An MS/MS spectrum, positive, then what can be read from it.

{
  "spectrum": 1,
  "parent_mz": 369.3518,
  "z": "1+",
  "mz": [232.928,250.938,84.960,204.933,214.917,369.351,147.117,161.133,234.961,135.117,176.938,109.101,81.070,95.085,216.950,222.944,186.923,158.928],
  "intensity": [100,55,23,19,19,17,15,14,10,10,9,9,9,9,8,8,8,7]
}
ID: Composition C27H45+; not identified further. A better scan would help confirm this. Some main peaks are unassigned, so the spectrum may be mixed. Retention 13 s.

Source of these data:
Source: Homo sapiens
Instrument: Q Exactive
Preparation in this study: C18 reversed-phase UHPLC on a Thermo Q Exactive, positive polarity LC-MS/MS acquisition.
Method: C18 RP-UHPLC, positive mode, Q Exactive
Material: blood plasma
Project: ONR HumanStudy
Keywords: Sleep
